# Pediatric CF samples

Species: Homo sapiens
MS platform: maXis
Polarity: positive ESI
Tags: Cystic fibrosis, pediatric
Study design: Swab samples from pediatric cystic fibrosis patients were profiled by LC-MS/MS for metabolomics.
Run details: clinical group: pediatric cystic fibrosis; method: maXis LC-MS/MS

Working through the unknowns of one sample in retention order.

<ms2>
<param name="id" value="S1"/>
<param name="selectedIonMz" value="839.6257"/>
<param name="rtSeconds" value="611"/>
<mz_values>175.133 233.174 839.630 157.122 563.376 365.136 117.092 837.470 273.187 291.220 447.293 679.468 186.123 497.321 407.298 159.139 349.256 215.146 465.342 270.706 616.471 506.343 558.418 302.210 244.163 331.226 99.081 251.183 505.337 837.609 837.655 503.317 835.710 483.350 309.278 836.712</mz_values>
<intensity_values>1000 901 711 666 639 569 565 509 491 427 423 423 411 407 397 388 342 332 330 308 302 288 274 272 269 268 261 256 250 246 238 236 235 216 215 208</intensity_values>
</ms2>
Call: Small ions: 157.122 C9H17O2+, 99.081 C6H11O+. No formula scored well. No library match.

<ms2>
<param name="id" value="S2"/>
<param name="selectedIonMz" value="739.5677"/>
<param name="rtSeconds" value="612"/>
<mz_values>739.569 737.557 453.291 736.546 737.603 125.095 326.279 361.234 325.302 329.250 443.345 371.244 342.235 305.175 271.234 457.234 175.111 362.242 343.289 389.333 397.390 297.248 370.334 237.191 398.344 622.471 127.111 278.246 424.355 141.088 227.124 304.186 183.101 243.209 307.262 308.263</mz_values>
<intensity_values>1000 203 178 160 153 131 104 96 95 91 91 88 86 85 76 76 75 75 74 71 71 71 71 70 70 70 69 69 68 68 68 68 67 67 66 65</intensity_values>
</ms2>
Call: Tentative composition C46H76NO6+. What was isolated is the M+1 isotope of that ion.

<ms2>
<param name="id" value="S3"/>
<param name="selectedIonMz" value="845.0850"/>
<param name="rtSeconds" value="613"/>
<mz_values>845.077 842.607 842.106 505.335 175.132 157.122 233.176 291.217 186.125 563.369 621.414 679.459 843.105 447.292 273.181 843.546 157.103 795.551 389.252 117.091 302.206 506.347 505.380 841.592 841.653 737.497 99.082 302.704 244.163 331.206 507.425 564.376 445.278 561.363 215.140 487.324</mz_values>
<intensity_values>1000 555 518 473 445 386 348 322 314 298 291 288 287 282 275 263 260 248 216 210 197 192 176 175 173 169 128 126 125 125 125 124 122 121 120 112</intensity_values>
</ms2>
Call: Small ions: 157.122 C9H17O2+, 117.091 C6H13O2+. No formula scored well. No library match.

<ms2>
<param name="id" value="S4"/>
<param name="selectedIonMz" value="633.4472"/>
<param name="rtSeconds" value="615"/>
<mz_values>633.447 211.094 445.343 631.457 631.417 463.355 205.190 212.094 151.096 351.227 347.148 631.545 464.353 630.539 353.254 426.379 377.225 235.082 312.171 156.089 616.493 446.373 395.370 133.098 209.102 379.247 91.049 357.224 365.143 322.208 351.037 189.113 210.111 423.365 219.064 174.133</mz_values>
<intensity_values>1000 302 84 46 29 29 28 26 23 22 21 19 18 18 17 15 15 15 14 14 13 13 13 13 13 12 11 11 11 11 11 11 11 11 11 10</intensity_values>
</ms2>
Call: Tentative composition C39H62NaO5+. Another ion of the same compound would help confirm this.
Peaks: 633.447: precursor; 351.227: C22H32NaO2+; 211.094: C9H16NaO4+; 151.096: C6H15O4+

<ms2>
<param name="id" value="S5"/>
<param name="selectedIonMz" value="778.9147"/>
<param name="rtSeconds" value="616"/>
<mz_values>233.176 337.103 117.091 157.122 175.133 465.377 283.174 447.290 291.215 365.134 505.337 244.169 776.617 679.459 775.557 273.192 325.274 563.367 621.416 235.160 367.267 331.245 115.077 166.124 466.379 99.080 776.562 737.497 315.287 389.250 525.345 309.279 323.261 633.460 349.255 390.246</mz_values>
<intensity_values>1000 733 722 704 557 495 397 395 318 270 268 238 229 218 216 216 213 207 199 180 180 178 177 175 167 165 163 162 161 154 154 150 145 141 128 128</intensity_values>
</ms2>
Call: Small ions: 157.122 C9H17O2+, 117.091 C6H13O2+, 99.080 C6H11O+. No formula scored well. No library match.

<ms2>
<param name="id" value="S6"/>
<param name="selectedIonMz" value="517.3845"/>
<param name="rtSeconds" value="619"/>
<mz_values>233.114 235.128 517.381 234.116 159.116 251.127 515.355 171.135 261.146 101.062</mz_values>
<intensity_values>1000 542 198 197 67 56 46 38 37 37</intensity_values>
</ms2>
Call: Tentative composition C30H54NaO5+. Another ion of the same compound would help confirm this.
Peaks: 517.381: precursor; 251.127: C14H19O4+; 233.114: C12H18NaO3+; 159.116: C12H15+

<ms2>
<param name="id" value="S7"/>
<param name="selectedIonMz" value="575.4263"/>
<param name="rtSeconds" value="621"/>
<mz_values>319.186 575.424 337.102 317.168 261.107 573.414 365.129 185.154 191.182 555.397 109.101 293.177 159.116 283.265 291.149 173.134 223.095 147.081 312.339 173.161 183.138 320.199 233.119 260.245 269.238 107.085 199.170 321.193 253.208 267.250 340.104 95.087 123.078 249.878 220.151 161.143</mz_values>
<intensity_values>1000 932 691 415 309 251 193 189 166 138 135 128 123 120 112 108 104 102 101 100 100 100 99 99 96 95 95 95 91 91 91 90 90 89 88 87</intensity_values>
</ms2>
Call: The ion is C33H60NaO6+. A better scan would help confirm this.

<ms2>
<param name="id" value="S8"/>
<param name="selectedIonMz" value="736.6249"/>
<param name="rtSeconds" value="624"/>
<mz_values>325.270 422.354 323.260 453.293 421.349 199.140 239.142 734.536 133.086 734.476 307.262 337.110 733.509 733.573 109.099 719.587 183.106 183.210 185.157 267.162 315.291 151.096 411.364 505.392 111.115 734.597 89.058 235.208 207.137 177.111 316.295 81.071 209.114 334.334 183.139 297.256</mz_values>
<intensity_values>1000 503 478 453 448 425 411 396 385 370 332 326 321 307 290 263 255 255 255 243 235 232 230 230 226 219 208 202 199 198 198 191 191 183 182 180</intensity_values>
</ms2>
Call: Small ions: 133.086 C6H13O3+. No formula scored well. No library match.

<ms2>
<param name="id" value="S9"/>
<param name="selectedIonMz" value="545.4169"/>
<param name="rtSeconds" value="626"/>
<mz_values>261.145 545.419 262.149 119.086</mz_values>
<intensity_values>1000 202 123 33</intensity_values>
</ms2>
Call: Ion C32H58NaO5+, likely [M+Na]+ of C32H58O5; structure open.
Peaks: 545.419: precursor; 261.145: C14H22NaO3+
Ranked candidates for C32H58O5 [M+Na]+: CCCCCCCCCCCCCCCCCC(=O)OC1CCC(C)C23OC(C)C(CC(O)C12C)C3O (in silico) (0.04); CCCCCCCCCCCCCCCCCC(=O)OC1CCC(O)C2CC(=O)OC(C)CCCCC12 (in silico) (0.03); CCCCCCCCCCCCCCCCCOC1OC2OC3(C)CCC4C(C)CCC(C1C)C24OO3 (in silico) (0.03); not listed (0.90)

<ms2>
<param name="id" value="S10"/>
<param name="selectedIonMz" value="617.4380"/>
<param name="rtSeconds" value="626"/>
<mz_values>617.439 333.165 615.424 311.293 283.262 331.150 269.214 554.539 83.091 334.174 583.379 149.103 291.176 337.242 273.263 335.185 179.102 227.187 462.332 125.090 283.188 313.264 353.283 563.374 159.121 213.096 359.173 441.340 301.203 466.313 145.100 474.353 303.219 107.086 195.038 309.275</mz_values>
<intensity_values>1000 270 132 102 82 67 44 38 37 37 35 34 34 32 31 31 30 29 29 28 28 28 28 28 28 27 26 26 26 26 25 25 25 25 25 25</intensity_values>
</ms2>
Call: Small ions: 145.100 C11H13+. No formula scored well. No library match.

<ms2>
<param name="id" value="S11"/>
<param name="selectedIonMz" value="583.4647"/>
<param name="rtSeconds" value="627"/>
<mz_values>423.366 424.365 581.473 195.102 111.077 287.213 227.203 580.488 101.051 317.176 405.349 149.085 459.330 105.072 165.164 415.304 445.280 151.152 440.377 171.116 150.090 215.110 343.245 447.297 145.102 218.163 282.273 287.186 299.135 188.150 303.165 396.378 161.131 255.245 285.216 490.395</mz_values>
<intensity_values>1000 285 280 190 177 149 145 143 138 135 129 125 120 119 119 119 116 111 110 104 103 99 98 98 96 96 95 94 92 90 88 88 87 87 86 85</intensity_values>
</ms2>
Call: Small ions: 171.116 C13H15+, 165.164 C12H21+, 145.102 C11H13+. No formula scored well. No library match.

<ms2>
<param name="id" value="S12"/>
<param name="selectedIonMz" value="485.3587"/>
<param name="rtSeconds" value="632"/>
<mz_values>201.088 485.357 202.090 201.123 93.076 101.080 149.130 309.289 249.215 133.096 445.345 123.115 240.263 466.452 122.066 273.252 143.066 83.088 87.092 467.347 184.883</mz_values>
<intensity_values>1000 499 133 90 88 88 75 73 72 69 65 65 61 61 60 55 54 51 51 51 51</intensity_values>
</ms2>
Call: Ion C29H50NaO4+, likely [M+Na]+ of C29H50O4; structure open. Another ion of the same compound would help confirm this.
Peaks: 485.357: precursor; 467.347: C29H48NaO3+ (loss of H2O); 201.123: C12H18NaO+; 201.088: C11H14NaO2+

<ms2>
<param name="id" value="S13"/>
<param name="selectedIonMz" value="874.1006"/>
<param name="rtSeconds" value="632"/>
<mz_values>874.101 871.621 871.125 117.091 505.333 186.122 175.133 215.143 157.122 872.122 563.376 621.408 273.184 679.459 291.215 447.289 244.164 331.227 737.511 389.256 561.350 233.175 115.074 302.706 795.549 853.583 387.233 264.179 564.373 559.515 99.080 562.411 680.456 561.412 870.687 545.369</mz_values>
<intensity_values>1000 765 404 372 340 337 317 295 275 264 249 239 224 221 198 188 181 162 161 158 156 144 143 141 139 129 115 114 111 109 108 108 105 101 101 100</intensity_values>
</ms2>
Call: Small ions: 117.091 C6H13O2+. No formula scored well. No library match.

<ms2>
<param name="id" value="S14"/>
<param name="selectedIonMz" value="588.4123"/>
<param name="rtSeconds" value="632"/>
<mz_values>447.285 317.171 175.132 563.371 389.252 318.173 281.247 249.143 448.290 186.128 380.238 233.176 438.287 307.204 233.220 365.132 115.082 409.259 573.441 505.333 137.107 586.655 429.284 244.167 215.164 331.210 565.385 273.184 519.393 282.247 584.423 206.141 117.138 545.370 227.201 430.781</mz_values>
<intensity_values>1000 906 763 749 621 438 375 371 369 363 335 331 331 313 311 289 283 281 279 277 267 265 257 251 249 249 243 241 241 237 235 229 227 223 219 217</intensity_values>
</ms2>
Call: Small ions: 137.107 C8H13N2+, 117.138 C6H17N2+. No formula scored well. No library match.

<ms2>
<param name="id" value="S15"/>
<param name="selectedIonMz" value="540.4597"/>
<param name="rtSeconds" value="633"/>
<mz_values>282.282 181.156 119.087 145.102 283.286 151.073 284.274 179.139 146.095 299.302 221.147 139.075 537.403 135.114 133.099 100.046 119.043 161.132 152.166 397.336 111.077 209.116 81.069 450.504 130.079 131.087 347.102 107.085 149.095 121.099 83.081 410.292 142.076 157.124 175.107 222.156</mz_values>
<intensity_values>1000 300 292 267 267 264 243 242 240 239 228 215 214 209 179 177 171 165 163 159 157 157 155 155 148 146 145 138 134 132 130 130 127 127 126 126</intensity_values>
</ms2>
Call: Tentative composition C32H62NO5+.

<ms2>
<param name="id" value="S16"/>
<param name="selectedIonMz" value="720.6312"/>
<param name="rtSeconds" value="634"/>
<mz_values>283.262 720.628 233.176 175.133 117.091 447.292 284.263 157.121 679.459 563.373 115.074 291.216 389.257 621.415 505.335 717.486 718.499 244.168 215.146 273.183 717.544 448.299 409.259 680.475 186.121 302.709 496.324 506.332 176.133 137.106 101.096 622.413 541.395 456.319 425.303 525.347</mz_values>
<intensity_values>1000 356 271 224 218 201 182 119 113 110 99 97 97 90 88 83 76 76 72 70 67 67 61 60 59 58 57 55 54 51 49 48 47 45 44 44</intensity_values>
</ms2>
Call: Small ions: 117.091 C6H13O2+. Formula candidates: C41H86NO8+ (score 0.49, explains 48%). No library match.
